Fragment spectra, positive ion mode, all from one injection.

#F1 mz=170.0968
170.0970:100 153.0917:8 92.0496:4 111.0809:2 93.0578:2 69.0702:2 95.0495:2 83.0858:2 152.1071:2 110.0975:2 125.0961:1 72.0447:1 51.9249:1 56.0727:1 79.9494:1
Ion formula C12H12N+; adduct and structure open. RT 141 s. Collision energy 30.

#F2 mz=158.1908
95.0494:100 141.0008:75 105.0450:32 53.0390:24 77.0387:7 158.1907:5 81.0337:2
Best ion formula, uncertain: C10H24N+. Some main peaks are unassigned, so the spectrum may be mixed. The spectrum may be mixed. RT 141 s. Collision energy 30.

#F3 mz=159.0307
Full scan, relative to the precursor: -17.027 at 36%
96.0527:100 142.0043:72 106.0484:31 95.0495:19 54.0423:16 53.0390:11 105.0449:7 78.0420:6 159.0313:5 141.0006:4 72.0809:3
Neutral losses: NH3 to 142.0043. Fragments with one fitting formula: 95.0495 C6H7O+, 53.0390 C4H5+. RT 142 s. Collision energy 30.

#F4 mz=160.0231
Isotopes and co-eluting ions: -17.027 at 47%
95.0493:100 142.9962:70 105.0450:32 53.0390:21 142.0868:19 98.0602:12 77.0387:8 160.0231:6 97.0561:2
Neutral losses: NH3 to 142.9962. Fragments with one fitting formula: 105.0450 C6H5N2+. RT 142 s. Collision energy 30.

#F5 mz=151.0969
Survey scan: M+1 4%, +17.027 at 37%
89.0599:100[C4H9O2+ from *CCOCCO] 151.0963:7[precursor] 107.0708:3 133.0862:3 82.0086:2 87.0481:2
Likely Triethylene glycol, OCCOCCOCCO (C6H14O4, [M+H]+). RT 143 s. Collision energy 30.
Chance of each structure for C6H14O4 [M+H]+: Triethylene glycol, OCCOCCOCCO, p=0.81; none of these, p=0.19

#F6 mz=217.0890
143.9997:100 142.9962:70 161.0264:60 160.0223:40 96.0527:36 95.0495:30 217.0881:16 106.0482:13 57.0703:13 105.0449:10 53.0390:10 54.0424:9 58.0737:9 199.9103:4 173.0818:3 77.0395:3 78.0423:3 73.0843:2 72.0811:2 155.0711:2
Probably not a sample metabolite as such: magnesium adduct ion, MgC4H16N3O4Na+. RT 154 s. Collision energy 30.

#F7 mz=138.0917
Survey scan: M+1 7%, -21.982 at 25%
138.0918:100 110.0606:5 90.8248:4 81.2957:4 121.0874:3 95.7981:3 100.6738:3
Ion C8H12NO+, likely [M+H]+ of C8H11NO; structure open. RT 155 s. Collision energy 30.

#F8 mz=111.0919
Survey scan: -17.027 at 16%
111.0920:100[precursor] 70.0654:19[C4H8N+ loss of C2H3N] 90.3624:3 92.7201:2 58.1072:2
Ion formula C6H11N2+; adduct and structure open. A better scan would help confirm this. RT 162 s. Collision energy 30.

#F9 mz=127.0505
127.0505:100[precursor] 110.0239:29[C5H4NO2+ loss of NH3] 84.0445:9[C4H6NO+ loss of HNCO] 109.0398:7[C5H5N2O+ loss of H2O] 82.0289:1[C4H4NO+ loss of CH3NO] 112.1256:1 93.8654:1 67.9297:1
Likely Thymine, Cc1cnc(O)nc1O (C5H6N2O2, [M+H]+). RT 168 s. Collision energy 30.
Chance of each structure for C5H6N2O2 [M+H]+: Thymine, Cc1cnc(O)nc1O, p=0.74; none of these, p=0.26

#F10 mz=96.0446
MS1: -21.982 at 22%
96.0446:100[precursor] 79.0418:25[C5H5N+•] 52.0660:1 51.9992:1
Ion C5H6NO+, likely [M+H]+ of C5H5NO; structure open. RT 169 s. Collision energy 30.
Chance of each structure for C5H5NO [M+H]+: Pyridine-N-oxide, [O-][n+]1ccccc1, p=0.33; none of these, p=0.67

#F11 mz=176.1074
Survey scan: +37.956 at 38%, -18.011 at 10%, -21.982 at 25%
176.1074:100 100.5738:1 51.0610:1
Best ion formula, uncertain: C11H14NO+. A better scan would help confirm this. RT 169 s. Collision energy 30.

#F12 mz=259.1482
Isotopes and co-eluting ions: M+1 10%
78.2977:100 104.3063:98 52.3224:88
Best ion formula, uncertain: C12H21N2O4+. What was isolated is the M+2 isotope of that ion. RT 172 s. Collision energy 30.

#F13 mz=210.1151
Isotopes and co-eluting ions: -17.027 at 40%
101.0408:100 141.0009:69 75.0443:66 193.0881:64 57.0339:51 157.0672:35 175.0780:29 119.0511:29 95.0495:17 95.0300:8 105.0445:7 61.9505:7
Best ion formula, uncertain: C11H16NO3+. RT 174 s. Collision energy 30.

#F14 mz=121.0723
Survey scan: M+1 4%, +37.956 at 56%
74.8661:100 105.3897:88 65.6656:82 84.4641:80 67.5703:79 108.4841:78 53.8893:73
Ion formula C2H9N4O2+; adduct and structure open. A better scan would help confirm this. RT 174 s. Collision energy 30.

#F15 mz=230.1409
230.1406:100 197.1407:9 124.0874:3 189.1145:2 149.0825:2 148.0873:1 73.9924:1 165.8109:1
Best ion formula, uncertain: C12H16N5+. This spectrum alone may not be enough to confirm it. RT 177 s. Collision energy 30.

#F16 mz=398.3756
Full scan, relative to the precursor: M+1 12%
338.3426:100[C22H44NO+ loss of CH4N2O] 83.0858:22[C6H11+] 321.3148:18 57.0701:18[C4H9+] 69.9211:16 69.0700:15[C5H9+] 97.1013:15[C7H13+] 164.9291:15
Best ion formula, uncertain: C23H48N3O2+. RT 178 s. Collision energy 30.

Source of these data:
Organism: Homo sapiens
Mass spectrometer: Thermo Q Exactive Plus Orbitrap
Sample metadata: time: time point 20; material: jejunum lumen supernatant; method: HILIC, positive mode; factor: Time point 20
Data set: Metabolomics Analysis of Time-Series Gastrointestinal Lumen Samples
